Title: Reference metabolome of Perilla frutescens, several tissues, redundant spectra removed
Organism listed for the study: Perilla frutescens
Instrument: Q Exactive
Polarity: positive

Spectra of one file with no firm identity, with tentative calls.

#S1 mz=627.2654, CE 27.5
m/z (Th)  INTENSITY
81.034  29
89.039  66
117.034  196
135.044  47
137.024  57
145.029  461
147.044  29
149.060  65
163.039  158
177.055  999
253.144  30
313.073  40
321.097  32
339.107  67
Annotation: Candidate ion formulas, none certain: C30H43O14+ 0.88. If right, neutral C30H42O14, [M+H]+. Under C30H43O14+: peaks explained: 177.055 C10H9O3+, 163.039 C9H7O3+, 149.060 C9H9O2+, 145.029 C9H5O2+, 137.024 C7H5O3+, 135.044 C8H7O2+, 117.034 C8H5O+, 89.039 C7H5+. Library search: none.

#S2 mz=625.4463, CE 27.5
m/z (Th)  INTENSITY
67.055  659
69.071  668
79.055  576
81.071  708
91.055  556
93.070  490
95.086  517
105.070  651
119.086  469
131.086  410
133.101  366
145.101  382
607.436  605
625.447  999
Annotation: Best ion formula, uncertain: C39H61O6+.
Fragment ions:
- 67.055: C5H7+
- 69.071: C5H9+
- 79.055: C6H7+
- 81.071: C6H9+
- 91.055: C7H7+
- 93.070: C7H9+
- 95.086: C7H11+
- 105.070: C8H9+
- 119.086: C9H11+
- 131.086: C10H11+
- 133.101: C10H13+
- 145.101: C11H13+
- 607.436: C39H59O5+ loss of H2O
- 625.447: C39H61O6+ (precursor)

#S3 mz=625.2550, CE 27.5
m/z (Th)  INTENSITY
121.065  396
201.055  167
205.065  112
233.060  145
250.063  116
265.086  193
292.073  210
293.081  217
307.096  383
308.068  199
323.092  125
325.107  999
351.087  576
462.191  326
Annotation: Tentatively Grossamide or its isomer, COc1cc(C2Oc3c(OC)cc(C=CC(=O)NCCc4ccc(O)cc4)cc3C2C(=O)NCCc2ccc(O)cc2)ccc1O (C36H36N2O8, [M+H]+).
Ranked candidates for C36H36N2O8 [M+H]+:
- Grossamide or its isomer, COc1cc(C2Oc3c(OC)cc(C=CC(=O)NCCc4ccc(O)cc4)cc3C2C(=O)NCCc2ccc(O)cc2)ccc1O, p=53%
- COc1cc(C=C(C(=O)NCCc2ccc(O)cc2)C(=Cc2ccc(O)c(OC)c2)C(=O)NCCc2ccc(O)cc2)ccc1O, p=3%
- not listed, p=44%
Fragment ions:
- 121.065: C8H9O+
- 201.055: C12H9O3+
- 205.065: C15H9O+
- 233.060: C16H9O2+
- 250.063: C16H10O3+•
- 265.086: C17H13O3+
- 292.073: C18H12O4+•
- 293.081: C18H13O4+
- 307.096: C19H15O4+
- 308.068: C18H12O5+•
- 323.092: C19H15O5+
- 325.107: C19H17O5+
- 351.087: C20H15O6+
- 462.191: C27H28NO6+ loss of C9H9NO2

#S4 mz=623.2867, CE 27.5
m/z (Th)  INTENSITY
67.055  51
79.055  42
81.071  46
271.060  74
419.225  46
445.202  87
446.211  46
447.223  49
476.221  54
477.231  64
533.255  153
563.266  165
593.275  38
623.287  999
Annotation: C36H39N4O6+; most likely C36H38N4O6 as [M+H]+. No structure assigned.
Fragment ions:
- 67.055: C5H7+
- 79.055: C6H7+
- 81.071: C6H9+
- 271.060: C15H11O5+
- 419.225: C28H27N4+
- 477.231: C30H29N4O2+ loss of C6H10O4
- 533.255: C33H33N4O3+ loss of C3H6O3
- 563.266: C34H35N4O4+ loss of C2H4O2
- 593.275: C35H37N4O5+ loss of CH2O
- 623.287: C36H39N4O6+ (precursor)

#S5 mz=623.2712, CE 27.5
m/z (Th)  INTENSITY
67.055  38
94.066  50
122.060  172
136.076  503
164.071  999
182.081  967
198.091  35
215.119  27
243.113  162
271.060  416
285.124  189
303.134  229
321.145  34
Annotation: Small ions: 136.076 C8H10NO+, 122.060 C7H8NO+. Possible markers: 136.076 (tyrosine immonium). Candidate ion formulas, none certain: C32H39N4O9+ 0.12. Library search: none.

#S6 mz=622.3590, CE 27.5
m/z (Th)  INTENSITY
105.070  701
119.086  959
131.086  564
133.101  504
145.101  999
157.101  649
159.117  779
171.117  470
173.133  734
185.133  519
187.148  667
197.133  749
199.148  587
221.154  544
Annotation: C33H52NO10+; most likely C33H48O10 as [M+NH4]+. No structure assigned.
Fragment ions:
- 105.070: C8H9+
- 119.086: C9H11+
- 131.086: C10H11+
- 133.101: C10H13+
- 145.101: C11H13+
- 157.101: C12H13+
- 159.117: C12H15+
- 171.117: C13H15+
- 173.133: C13H17+
- 185.133: C14H17+
- 187.148: C14H19+
- 197.133: C15H17+
- 199.148: C15H19+
- 221.154: C14H21O2+

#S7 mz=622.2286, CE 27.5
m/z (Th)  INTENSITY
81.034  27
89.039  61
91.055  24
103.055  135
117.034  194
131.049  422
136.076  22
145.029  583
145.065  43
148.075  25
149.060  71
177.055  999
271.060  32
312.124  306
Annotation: Best ion formula, uncertain: C33H36NO11+.
Fragment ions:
- 89.039: C7H5+
- 103.055: C8H7+
- 117.034: C8H5O+
- 131.049: C9H7O+
- 145.029: C9H5O2+
- 145.065: C10H9O+
- 149.060: C9H9O2+
- 177.055: C10H9O3+
- 312.124: C18H18NO4+

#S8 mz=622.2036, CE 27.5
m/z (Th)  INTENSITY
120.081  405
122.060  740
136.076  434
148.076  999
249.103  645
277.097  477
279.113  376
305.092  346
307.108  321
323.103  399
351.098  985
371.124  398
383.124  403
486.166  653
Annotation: Small ions: 136.076 C8H10NO+, 122.060 C7H8NO+, 120.081 C8H10N+. Possible markers: 136.076 (tyrosine immonium), 120.081 (phenylalanine immonium). Candidate ion formulas, none certain: C31H32N3O11+ 0.21. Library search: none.

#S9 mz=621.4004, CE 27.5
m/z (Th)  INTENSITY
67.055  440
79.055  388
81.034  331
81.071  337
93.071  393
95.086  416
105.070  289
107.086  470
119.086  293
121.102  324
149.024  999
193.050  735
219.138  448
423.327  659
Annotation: C35H57O9+; most likely C35H56O9 as [M+H]+. No structure assigned.
Fragment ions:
- 67.055: C5H7+
- 79.055: C6H7+
- 81.034: C5H5O+
- 81.071: C6H9+
- 93.071: C7H9+
- 95.086: C7H11+
- 105.070: C8H9+
- 107.086: C8H11+
- 119.086: C9H11+
- 121.102: C9H13+
- 149.024: C8H5O3+
- 193.050: C10H9O4+
- 219.138: C14H19O2+
- 423.327: C29H43O2+ loss of C6H14O7

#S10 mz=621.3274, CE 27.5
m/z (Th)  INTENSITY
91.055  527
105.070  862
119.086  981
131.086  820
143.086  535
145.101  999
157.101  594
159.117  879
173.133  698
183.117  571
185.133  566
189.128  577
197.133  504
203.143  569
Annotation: Small ions: 173.133 C13H17+, 159.117 C12H15+, 157.101 C12H13+, 145.101 C11H13+, 143.086 C11H11+, 131.086 C10H11+, 119.086 C9H11+, 105.070 C8H9+. No confident formula. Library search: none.

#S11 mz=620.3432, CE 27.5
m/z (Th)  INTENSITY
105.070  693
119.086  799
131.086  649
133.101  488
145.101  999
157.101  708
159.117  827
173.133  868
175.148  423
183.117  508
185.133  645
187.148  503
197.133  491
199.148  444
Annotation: Best ion formula, uncertain: C33H50NO10+.
Fragment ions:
- 105.070: C8H9+
- 119.086: C9H11+
- 131.086: C10H11+
- 133.101: C10H13+
- 145.101: C11H13+
- 157.101: C12H13+
- 159.117: C12H15+
- 173.133: C13H17+
- 175.148: C13H19+
- 183.117: C14H15+
- 185.133: C14H17+
- 187.148: C14H19+
- 197.133: C15H17+
- 199.148: C15H19+

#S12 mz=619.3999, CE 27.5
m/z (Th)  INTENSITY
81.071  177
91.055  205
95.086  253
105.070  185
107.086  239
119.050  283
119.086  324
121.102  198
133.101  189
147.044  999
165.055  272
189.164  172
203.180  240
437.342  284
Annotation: [M+H]+ of C39H54O6; a weak lead is 3-O-cis-Coumaroylmaslinic acid, CC1(C)CCC2(C(=O)O)CCC3(C)C(=CCC4C5(C)CC(O)C(OC(=O)C=Cc6ccc(O)cc6)C(C)(C)C5CCC43C)C2C1 or something close to it.
Ranked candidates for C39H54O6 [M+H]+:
- 3-O-cis-Coumaroylmaslinic acid, CC1(C)CCC2(C(=O)O)CCC3(C)C(=CCC4C5(C)CC(O)C(OC(=O)C=Cc6ccc(O)cc6)C(C)(C)C5CCC43C)C2C1, p=12%
- CC1CCC2(C(=O)O)CCC3(C)C(=CCC4C5(C)CC(O)C(OC(=O)C=Cc6ccc(O)cc6)C(C)(C)C5CCC43C)C2C1C, p=7%
- coumaroylhederagenin, CC1(C)CCC2(C(=O)O)CCC3(C)C(=CCC4C5(C)CCC(O)C(C)(COC(=O)C=Cc6ccc(O)cc6)C5CCC43C)C2C1, p=3%
- not listed, p=78%
Fragment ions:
- 81.071: C6H9+
- 91.055: C7H7+
- 95.086: C7H11+
- 105.070: C8H9+
- 107.086: C8H11+
- 119.050: C8H7O+
- 119.086: C9H11+
- 121.102: C9H13+
- 133.101: C10H13+
- 147.044: C9H7O2+
- 165.055: C9H9O3+
- 189.164: C14H21+
- 203.180: C15H23+
- 437.342: C30H45O2+ loss of C9H10O4

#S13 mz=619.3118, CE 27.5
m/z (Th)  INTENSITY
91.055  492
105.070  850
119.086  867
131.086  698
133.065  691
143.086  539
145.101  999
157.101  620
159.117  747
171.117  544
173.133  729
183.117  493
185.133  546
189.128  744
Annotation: Best ion formula, uncertain: C33H47O11+.
Fragment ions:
- 91.055: C7H7+
- 105.070: C8H9+
- 119.086: C9H11+
- 131.086: C10H11+
- 133.065: C9H9O+
- 143.086: C11H11+
- 145.101: C11H13+
- 157.101: C12H13+
- 159.117: C12H15+
- 171.117: C13H15+
- 173.133: C13H17+
- 183.117: C14H15+
- 185.133: C14H17+
- 189.128: C13H17O+

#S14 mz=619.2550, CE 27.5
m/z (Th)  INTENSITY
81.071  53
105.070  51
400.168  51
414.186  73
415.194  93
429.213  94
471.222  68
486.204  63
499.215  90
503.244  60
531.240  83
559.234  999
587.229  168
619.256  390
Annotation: Neutral losses: CH4O to 587.229, C2H4O2 to 559.234. Small ions: 105.070 C8H9+, 81.071 C6H9+. No confident formula. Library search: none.

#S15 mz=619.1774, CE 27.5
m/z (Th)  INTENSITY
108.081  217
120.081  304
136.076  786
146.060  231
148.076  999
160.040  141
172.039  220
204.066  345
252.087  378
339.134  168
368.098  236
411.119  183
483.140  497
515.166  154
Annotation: Best ion formula, uncertain: C28H31N2O14+.
Fragment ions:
- 108.081: C7H10N+
- 120.081: C8H10N+
- 136.076: C8H10NO+
- 146.060: C9H8NO+
- 148.076: C9H10NO+
- 160.040: C9H6NO2+
- 172.039: C10H6NO2+
- 204.066: C11H10NO3+
- 252.087: C12H14NO5+
- 339.134: C19H19N2O4+
- 368.098: C16H18NO9+
- 411.119: C21H19N2O7+
- 483.140: C24H23N2O9+ loss of C4H8O5
- 515.166: C25H27N2O10+ loss of C3H4O4

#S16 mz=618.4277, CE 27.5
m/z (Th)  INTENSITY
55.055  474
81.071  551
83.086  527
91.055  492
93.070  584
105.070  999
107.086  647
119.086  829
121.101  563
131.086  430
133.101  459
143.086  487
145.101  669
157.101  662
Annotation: Small ions: 157.101 C12H13+, 145.101 C11H13+, 143.086 C11H11+, 133.101 C10H13+, 131.086 C10H11+, 121.101 C9H13+, 119.086 C9H11+, 107.086 C8H11+, 105.070 C8H9+, 93.070 C7H9+, 91.055 C7H7+, 83.086 C6H11+. Possible markers: 91.055 (benzyl or tropylium). No confident formula. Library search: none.

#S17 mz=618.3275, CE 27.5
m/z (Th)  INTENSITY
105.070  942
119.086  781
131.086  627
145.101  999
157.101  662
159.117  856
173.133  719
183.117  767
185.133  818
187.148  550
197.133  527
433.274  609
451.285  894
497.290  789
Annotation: Best ion formula, uncertain: C33H48NO10+.
Fragment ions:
- 105.070: C8H9+
- 119.086: C9H11+
- 131.086: C10H11+
- 145.101: C11H13+
- 157.101: C12H13+
- 159.117: C12H15+
- 173.133: C13H17+
- 183.117: C14H15+
- 185.133: C14H17+
- 187.148: C14H19+
- 197.133: C15H17+
- 433.274: C29H37O3+ loss of C4H11NO7
- 451.285: C29H39O4+ loss of C4H9NO6
- 497.290: C30H41O6+ loss of C3H7NO4

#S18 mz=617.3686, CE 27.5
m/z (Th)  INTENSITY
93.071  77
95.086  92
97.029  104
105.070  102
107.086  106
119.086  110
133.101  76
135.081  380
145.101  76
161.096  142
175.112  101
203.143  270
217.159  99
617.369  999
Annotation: Best ion formula, uncertain: C35H53O9+.
Fragment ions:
- 93.071: C7H9+
- 95.086: C7H11+
- 97.029: C5H5O2+
- 105.070: C8H9+
- 107.086: C8H11+
- 119.086: C9H11+
- 133.101: C10H13+
- 135.081: C9H11O+
- 145.101: C11H13+
- 161.096: C11H13O+
- 175.112: C12H15O+
- 203.143: C14H19O+
- 217.159: C15H21O+
- 617.369: C35H53O9+ (precursor)

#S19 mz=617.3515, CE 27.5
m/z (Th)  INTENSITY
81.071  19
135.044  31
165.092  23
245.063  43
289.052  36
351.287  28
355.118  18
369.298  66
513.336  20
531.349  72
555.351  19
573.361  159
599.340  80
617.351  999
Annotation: C29H54NaO12+; most likely C29H54O12 as [M+Na]+. No structure assigned.
Fragment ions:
- 81.071: C6H9+
- 135.044: C8H7O2+
- 165.092: C10H13O2+
- 245.063: C8H14NaO7+
- 351.287: C20H40NaO3+
- 369.298: C20H42NaO4+
- 555.351: C28H52NaO9+ loss of CH2O3
- 573.361: C28H54NaO10+ loss of CO2
- 599.340: C29H52NaO11+ loss of H2O
- 617.351: C29H54NaO12+ (precursor)

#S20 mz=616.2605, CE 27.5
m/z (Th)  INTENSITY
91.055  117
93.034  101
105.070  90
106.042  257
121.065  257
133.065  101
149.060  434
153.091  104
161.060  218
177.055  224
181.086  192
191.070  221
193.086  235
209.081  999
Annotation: [M+NH4]+ of C28H38O14; a weak lead is COc1cc(C=CCO)cc(OC)c1OC(CO)C(O)c1cc(OC)c(OC2OC(CO)C(O)C(O)C2O)c(OC)c1 or something close to it.
Fragment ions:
- 91.055: C7H7+
- 93.034: C6H5O+
- 105.070: C8H9+
- 106.042: C7H6O+•
- 121.065: C8H9O+
- 133.065: C9H9O+
- 149.060: C9H9O2+
- 153.091: C9H13O2+
- 161.060: C10H9O2+
- 177.055: C10H9O3+
- 181.086: C10H13O3+
- 191.070: C11H11O3+
- 193.086: C11H13O3+
- 209.081: C11H13O4+

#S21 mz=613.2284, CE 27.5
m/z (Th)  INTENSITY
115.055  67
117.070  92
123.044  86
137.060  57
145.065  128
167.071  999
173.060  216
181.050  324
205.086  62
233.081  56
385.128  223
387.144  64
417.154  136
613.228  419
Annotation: Best ion formula, uncertain: C32H37O12+. Class: Furanoid lignans.
Fragment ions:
- 115.055: C9H7+
- 117.070: C9H9+
- 123.044: C7H7O2+
- 137.060: C8H9O2+
- 145.065: C10H9O+
- 167.071: C9H11O3+
- 173.060: C11H9O2+
- 181.050: C9H9O4+
- 205.086: C12H13O3+
- 233.081: C13H13O4+
- 385.128: C21H21O7+
- 387.144: C21H23O7+
- 417.154: C22H25O8+ loss of C10H12O4
- 613.228: C32H37O12+ (precursor)

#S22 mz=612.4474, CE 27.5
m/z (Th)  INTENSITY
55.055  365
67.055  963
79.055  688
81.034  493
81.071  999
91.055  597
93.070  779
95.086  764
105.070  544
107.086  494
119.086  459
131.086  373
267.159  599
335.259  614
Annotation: C34H62NO8+; most likely C34H58O8 as [M+NH4]+. No structure assigned.
Fragment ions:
- 55.055: C4H7+
- 67.055: C5H7+
- 79.055: C6H7+
- 81.034: C5H5O+
- 81.071: C6H9+
- 91.055: C7H7+
- 93.070: C7H9+
- 95.086: C7H11+
- 105.070: C8H9+
- 107.086: C8H11+
- 119.086: C9H11+
- 131.086: C10H11+
- 267.159: C15H23O4+
- 335.259: C21H35O3+

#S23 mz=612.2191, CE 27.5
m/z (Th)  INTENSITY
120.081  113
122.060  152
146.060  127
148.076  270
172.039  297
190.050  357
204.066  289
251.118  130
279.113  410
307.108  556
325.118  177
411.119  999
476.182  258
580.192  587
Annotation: Small ions: 146.060 C9H8NO+, 122.060 C7H8NO+, 120.081 C8H10N+. Candidate ion formulas, none certain: C30H34N3O11+ 0.15. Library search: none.

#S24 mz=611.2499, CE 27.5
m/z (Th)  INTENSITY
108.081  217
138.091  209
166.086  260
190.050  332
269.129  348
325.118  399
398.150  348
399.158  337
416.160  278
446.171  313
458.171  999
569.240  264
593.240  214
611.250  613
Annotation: C34H35N4O7+; most likely C34H34N4O7 as [M+H]+. No structure assigned.
Fragment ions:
- 108.081: C7H10N+
- 138.091: C8H12NO+
- 166.086: C9H12NO2+
- 190.050: C10H8NO3+
- 269.129: C16H17N2O2+
- 325.118: C18H17N2O4+
- 398.150: C24H20N3O3+
- 399.158: C24H21N3O3+•
- 446.171: C25H24N3O5+ loss of C9H11NO2
- 458.171: C26H24N3O5+ loss of C8H11NO2
- 569.240: C32H33N4O6+ loss of C2H2O
- 593.240: C34H33N4O6+ loss of H2O
- 611.250: C34H35N4O7+ (precursor)

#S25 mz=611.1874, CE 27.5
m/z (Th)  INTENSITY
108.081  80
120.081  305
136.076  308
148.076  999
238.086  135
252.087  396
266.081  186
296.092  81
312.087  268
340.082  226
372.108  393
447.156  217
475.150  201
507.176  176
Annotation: Small ions: 136.076 C8H10NO+, 120.081 C8H10N+, 108.081 C7H10N+. Possible markers: 136.076 (tyrosine immonium), 120.081 (phenylalanine immonium). Candidate ion formulas, none certain: C30H31N2O12+ 0.31. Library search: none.

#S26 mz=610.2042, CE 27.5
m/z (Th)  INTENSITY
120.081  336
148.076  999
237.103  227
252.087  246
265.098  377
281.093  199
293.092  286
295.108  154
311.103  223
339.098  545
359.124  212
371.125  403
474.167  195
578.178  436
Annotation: Neutral losses: CH4O to 578.178. Small ions: 120.081 C8H10N+. Possible markers: 120.081 (phenylalanine immonium). No confident formula. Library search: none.

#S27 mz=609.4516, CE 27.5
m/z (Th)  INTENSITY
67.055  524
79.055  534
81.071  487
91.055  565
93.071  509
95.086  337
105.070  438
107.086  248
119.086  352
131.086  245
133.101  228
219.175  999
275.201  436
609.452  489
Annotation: Best ion formula, uncertain: C39H61O5+.
Fragment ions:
- 67.055: C5H7+
- 79.055: C6H7+
- 81.071: C6H9+
- 91.055: C7H7+
- 93.071: C7H9+
- 95.086: C7H11+
- 105.070: C8H9+
- 107.086: C8H11+
- 119.086: C9H11+
- 131.086: C10H11+
- 133.101: C10H13+
- 219.175: C15H23O+
- 275.201: C18H27O2+
- 609.452: C39H61O5+ (precursor)

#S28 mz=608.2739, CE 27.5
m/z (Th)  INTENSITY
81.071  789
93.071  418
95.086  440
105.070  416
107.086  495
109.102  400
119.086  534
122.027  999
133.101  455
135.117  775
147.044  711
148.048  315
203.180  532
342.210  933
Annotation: Best ion formula, uncertain: C27H46NO12S+.
Fragment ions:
- 81.071: C6H9+
- 93.071: C7H9+
- 95.086: C7H11+
- 105.070: C8H9+
- 107.086: C8H11+
- 109.102: C8H13+
- 119.086: C9H11+
- 122.027: C3H8NO2S+
- 133.101: C10H13+
- 135.117: C10H15+
- 147.044: C9H7O2+
- 203.180: C15H23+
- 342.210: C18H32NO3S+

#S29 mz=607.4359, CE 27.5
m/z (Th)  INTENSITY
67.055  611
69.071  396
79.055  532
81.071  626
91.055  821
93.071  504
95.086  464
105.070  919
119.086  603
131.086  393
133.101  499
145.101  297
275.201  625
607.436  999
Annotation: Small ions: 145.101 C11H13+, 133.101 C10H13+, 131.086 C10H11+, 119.086 C9H11+, 105.070 C8H9+, 95.086 C7H11+, 93.071 C7H9+, 91.055 C7H7+. Possible markers: 91.055 (benzyl or tropylium). No confident formula. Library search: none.
